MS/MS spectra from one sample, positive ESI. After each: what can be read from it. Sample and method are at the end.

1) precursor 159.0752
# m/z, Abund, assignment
84.045, 4.6, C4H6NO+
84.081, 13.3, C5H10N+
97.968, 5.1, 
101.059, 48.1, C5H9O2+
112.040, 2.6, C5H6NO2+
112.079, 7.3, 
113.070, 35.4, C5H9N2O+
114.055, 4.4, C5H8NO2+
115.084, 8.6, 
118.085, 9.9, 
119.087, 3.4, 
129.100, 9.3, 
130.082, 3.4, 
131.017, 3.5, 
131.084, 2.8, 
140.034, 3.2, 
141.060, 5.2, 
142.085, 3.4, 
143.116, 4.7, 
147.111, 27.5, 
156.034, 3.2, 
159.076, 100.0, precursor
Annotation: Tentative composition C6H11N2O3+. RT = 0.3 min

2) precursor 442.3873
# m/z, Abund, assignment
86.096, 21.6, C5H12N+
132.101, 100.0, C6H14NO2+
133.104, 10.2, 
182.078, 1.6, 
Annotation: Tentative composition C26H52NO4+. Class: Carboxylic acids and derivatives. RT = 0.6 min

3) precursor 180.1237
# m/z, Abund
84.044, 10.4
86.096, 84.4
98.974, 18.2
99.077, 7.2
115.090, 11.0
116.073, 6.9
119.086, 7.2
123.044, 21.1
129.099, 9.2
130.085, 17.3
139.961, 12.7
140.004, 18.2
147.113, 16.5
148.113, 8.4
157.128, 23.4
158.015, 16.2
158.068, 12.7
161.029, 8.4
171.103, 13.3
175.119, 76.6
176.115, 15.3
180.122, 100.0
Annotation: Small ions: 86.096 C5H12N+. No confident formula. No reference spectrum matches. RT = 0.7 min

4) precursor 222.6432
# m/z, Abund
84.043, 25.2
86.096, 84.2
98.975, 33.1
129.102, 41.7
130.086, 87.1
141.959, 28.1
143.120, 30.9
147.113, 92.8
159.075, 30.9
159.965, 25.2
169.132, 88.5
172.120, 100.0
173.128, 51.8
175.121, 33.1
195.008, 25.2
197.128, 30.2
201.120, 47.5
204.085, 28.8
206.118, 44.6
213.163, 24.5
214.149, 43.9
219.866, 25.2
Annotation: No confident formula. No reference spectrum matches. RT = 0.9 min

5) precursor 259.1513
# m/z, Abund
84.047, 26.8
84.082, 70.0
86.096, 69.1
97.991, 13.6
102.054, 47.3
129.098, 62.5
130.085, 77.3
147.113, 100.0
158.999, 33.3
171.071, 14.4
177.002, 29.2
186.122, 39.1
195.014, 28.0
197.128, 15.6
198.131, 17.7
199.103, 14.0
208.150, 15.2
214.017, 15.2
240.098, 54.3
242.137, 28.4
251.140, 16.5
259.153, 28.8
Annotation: Small ions: 86.096 C5H12N+. No confident formula. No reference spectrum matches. RT = 1.1 min

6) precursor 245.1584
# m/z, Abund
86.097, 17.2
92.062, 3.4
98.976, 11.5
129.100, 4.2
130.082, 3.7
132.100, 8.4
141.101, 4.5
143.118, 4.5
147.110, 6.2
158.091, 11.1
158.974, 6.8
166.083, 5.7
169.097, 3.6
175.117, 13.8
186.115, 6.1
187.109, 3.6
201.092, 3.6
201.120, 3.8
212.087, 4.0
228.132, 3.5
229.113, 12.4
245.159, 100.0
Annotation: Ion formula C10H21N4O3+; adduct and structure open. This scan alone may not settle the call. RT = 1.4 min

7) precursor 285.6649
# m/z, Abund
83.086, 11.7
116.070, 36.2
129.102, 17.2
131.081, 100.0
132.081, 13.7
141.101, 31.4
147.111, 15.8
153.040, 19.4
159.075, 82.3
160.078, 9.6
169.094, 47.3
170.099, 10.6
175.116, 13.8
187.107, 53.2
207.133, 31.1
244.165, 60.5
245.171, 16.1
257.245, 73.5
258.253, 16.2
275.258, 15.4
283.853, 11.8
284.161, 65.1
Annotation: Small ions: 83.086 C6H11+. No confident formula. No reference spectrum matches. RT = 1.5 min

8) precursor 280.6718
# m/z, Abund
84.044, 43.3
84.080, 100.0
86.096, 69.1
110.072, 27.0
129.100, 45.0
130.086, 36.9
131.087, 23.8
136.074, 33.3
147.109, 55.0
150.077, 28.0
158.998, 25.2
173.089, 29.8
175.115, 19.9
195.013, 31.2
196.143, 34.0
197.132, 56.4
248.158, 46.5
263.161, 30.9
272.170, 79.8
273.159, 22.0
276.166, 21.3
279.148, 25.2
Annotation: No confident formula. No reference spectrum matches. RT = 1.5 min

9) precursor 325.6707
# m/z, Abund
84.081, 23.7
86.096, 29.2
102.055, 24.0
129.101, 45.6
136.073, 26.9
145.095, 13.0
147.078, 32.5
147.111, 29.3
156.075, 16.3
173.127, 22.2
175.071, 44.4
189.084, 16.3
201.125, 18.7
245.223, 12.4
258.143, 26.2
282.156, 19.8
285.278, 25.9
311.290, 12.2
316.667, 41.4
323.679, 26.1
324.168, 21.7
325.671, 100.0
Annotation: Small ions: 102.055 C4H8NO2+, 86.096 C5H12N+, 84.081 C5H10N+. No confident formula. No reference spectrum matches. RT = 1.5 min

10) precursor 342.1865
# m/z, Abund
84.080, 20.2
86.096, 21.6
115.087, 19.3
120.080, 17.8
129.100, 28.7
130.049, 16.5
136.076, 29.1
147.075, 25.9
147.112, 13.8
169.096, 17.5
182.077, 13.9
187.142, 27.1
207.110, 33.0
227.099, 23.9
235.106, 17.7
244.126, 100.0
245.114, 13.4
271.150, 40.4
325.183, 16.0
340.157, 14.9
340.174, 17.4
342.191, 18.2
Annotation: Small ions: 120.080 C8H10N+, 115.087 C5H11N2O+, 86.096 C5H12N+, 84.080 C5H10N+. No confident formula. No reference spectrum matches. RT = 1.6 min

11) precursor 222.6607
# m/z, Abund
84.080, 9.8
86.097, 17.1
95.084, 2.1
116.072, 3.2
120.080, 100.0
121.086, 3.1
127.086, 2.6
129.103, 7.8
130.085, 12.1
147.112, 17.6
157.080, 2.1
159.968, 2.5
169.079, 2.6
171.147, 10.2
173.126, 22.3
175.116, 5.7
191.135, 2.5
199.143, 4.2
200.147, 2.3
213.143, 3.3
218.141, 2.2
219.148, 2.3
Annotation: No confident formula. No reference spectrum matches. RT = 1.6 min

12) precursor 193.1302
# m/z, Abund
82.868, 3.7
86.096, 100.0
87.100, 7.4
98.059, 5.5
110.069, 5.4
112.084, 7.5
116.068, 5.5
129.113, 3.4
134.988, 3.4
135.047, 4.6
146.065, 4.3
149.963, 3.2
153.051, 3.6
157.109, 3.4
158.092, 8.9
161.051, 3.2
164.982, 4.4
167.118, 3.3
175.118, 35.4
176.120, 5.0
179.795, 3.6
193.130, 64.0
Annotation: Precursor loses H2O to 175.118. Small ions: 86.096 C5H12N+. Tentative formulas, best first: C6H17N4O3+ (score 0.34, explains 50%). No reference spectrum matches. RT = 1.6 min

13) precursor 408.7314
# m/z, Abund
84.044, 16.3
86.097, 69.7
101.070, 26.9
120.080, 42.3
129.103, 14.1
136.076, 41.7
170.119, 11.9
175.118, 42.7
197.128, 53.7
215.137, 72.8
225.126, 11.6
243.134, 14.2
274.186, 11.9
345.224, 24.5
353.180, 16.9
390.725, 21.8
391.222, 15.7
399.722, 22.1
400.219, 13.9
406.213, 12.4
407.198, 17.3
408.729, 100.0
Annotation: Small ions: 129.103 C6H13N2O+, 101.070 C4H9N2O+, 86.097 C5H12N+, 84.044 C4H6NO+. No confident formula. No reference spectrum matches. RT = 1.9 min

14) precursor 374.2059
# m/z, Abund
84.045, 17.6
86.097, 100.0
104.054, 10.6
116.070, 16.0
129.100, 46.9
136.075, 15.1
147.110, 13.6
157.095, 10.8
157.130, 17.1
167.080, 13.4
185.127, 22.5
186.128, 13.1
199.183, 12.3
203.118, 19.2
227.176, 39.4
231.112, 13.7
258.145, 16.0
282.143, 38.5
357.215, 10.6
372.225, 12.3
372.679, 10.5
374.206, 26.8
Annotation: Small ions: 116.070 C5H10NO2+, 86.097 C5H12N+, 84.045 C4H6NO+. Tentative formulas, best first: C20H28N3O4+ (score 0.20, explains 76%). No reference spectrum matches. RT = 1.9 min

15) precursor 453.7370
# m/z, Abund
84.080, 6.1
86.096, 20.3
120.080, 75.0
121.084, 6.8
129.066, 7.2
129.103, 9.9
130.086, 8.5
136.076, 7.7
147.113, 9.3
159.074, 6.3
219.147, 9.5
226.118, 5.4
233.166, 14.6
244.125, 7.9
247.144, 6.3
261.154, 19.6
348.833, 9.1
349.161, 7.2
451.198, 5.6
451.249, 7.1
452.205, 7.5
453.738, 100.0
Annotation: Small ions: 86.096 C5H12N+, 84.080 C5H10N+. No confident formula. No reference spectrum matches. RT = 1.9 min

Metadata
Source: Mus musculus
MS platform: maXis
Preparation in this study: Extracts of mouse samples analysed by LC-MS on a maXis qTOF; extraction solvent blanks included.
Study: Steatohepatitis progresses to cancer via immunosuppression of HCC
